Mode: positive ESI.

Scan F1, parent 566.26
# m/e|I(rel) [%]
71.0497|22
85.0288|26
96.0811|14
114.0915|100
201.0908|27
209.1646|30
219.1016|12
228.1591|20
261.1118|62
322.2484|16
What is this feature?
By mass alone: 114.0915 C6H12NO+, 96.0811 C6H10N+, 85.0288 C4H5O2+, 71.0497 C4H7O+. RT 2.9 min.

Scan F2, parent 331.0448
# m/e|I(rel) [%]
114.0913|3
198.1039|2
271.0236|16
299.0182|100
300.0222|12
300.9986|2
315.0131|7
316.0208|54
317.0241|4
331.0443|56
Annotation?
Not annotated. RT 2.9 min.

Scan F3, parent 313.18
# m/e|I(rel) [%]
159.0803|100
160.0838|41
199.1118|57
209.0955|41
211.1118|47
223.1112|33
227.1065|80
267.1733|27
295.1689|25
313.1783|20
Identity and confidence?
By mass alone: 159.0803 C11H11O+. RT 2.9 min.

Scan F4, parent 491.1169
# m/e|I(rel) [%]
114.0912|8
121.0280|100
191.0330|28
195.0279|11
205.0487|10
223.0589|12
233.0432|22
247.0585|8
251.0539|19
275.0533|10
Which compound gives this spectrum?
By mass alone: 114.0912 C6H12NO+. RT 2.9 min.

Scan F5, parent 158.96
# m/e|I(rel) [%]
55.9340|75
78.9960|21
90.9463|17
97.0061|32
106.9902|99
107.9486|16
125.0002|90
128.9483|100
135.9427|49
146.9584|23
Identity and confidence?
Likely inorganic or metal-containing ion. RT 2.9 min.

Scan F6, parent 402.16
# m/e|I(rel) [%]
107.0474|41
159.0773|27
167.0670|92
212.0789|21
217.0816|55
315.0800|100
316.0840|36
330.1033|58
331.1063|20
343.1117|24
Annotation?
Reads as calcium adduct ion (CaC14H34O8S+). RT 2.9 min.

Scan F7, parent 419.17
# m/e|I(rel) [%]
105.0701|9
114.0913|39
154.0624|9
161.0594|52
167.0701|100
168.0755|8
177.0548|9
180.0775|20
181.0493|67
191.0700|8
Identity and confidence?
By mass alone: 114.0913 C6H12NO+, 105.0701 C8H9+. RT 2.9 min.

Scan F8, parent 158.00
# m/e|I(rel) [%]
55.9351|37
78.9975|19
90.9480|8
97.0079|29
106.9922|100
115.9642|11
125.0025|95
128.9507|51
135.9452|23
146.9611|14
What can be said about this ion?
Likely inorganic or metal-containing ion. RT 3.0 min.

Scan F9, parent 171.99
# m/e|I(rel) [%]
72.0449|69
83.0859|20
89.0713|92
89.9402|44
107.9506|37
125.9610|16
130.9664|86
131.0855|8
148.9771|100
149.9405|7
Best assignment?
Likely inorganic or metal-containing ion. RT 3.0 min.

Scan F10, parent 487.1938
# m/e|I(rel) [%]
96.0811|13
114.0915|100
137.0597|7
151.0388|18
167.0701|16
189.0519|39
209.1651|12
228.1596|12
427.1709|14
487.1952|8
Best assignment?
By mass alone: 151.0388 C8H7O3+, 114.0915 C6H12NO+, 96.0811 C6H10N+. RT 3.0 min.

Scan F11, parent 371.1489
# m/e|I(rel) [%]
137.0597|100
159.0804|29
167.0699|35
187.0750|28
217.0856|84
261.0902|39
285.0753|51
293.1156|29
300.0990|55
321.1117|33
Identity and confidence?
No confident match or formula. RT 3.0 min.

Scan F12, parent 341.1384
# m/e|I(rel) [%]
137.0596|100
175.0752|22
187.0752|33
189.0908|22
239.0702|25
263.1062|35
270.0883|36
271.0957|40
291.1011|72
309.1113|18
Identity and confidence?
No confident match or formula. RT 3.0 min.

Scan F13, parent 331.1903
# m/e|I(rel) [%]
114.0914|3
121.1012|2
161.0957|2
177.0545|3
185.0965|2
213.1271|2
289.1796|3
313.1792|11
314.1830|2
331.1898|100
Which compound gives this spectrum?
By mass alone: 114.0914 C6H12NO+. RT 3.0 min.

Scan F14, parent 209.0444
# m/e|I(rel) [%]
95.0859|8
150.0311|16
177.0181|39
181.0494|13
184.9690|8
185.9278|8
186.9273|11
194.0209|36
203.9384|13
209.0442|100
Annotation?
No annotation. RT 3.0 min.

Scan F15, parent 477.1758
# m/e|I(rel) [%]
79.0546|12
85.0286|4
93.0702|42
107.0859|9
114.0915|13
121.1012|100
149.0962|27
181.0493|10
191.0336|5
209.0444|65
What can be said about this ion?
By mass alone: 149.0962 C10H13O+, 114.0915 C6H12NO+, 107.0859 C8H11+, 93.0702 C7H9+, 79.0546 C6H7+. RT 3.0 min.

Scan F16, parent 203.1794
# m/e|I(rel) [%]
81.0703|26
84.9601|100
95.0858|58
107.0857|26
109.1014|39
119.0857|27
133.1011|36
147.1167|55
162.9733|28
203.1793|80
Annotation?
By mass alone: 147.1167 C11H15+, 133.1011 C10H13+, 119.0857 C9H11+, 109.1014 C8H13+, 107.0857 C8H11+, 95.0858 C7H11+, 81.0703 C6H9+. RT 3.1 min.

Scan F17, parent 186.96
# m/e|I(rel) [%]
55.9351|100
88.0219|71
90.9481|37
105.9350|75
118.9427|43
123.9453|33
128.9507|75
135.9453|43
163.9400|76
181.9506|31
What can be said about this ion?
Likely inorganic or metal-containing ion. RT 3.1 min.

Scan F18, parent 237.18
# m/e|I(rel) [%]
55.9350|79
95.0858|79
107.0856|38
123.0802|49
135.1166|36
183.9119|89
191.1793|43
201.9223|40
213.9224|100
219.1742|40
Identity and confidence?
No annotation. RT 3.1 min.

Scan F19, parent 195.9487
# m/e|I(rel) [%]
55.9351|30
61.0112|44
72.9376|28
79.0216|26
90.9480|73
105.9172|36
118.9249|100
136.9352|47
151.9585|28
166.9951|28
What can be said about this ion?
Likely inorganic or metal-containing ion. RT 3.1 min.

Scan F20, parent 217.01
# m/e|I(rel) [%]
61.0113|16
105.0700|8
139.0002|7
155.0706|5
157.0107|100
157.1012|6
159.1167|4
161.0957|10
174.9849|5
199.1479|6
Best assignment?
Unassigned. RT 3.1 min.

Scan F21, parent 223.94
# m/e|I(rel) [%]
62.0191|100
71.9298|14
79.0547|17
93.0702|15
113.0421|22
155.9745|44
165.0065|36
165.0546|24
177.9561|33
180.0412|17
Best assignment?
No annotation. RT 3.1 min.

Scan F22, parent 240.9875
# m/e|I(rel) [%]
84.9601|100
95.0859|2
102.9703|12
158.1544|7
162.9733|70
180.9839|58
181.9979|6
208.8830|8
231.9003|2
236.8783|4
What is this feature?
Likely inorganic or metal-containing ion. RT 3.1 min.

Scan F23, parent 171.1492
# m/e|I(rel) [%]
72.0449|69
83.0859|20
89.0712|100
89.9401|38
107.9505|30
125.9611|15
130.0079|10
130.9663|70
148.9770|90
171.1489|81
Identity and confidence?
By mass alone: 89.0712 C3H9N2O+, 83.0859 C6H11+, 72.0449 C3H6NO+. RT 3.1 min.

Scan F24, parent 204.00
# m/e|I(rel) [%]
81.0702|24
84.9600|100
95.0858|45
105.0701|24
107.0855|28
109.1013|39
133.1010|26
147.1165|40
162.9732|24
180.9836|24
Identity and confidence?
Reads as calcium adduct ion (CaC5H10NO3S+). RT 3.1 min.

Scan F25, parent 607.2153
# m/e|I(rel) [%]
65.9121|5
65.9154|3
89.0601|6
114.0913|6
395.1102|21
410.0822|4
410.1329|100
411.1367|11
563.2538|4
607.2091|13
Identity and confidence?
By mass alone: 114.0913 C6H12NO+, 89.0601 C4H9O2+. RT 3.2 min.

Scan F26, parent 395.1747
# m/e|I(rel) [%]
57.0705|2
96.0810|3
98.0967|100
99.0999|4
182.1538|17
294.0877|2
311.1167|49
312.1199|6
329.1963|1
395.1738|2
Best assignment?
By mass alone: 98.0967 C6H12N+. RT 3.2 min.

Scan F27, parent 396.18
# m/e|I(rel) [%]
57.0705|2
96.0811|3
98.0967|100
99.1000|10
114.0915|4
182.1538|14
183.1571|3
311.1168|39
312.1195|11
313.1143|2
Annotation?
By mass alone: 98.0967 C6H12N+. RT 3.2 min.

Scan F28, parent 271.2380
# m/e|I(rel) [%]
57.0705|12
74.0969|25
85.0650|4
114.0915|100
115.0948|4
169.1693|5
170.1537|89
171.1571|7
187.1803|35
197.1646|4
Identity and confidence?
By mass alone: 114.0915 C6H12NO+, 74.0969 C4H12N+, 57.0705 C4H9+. RT 3.2 min.

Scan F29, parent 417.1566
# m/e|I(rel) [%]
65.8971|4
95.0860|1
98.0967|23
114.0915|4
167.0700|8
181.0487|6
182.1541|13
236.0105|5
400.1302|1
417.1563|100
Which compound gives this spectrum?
By mass alone: 114.0915 C6H12NO+, 98.0967 C6H12N+. RT 3.2 min.

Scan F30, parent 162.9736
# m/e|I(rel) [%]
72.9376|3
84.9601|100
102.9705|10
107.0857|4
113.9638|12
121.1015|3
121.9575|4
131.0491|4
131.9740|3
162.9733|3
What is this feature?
Likely inorganic or metal-containing ion. RT 3.2 min.

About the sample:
Species: Euphorbiaceae
Acquired on: Q-Exactive Plus
Study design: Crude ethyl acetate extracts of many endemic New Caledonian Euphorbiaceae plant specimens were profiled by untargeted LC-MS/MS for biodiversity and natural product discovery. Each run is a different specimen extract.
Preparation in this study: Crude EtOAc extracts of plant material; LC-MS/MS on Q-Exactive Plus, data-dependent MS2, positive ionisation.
Material: plant crude extract
Method: Q-Exactive Plus, ddMS2, positive mode
Setting: New Caledonia
Extract: ethyl acetate
Dataset: New Caledonian Euphorbiaceae part2
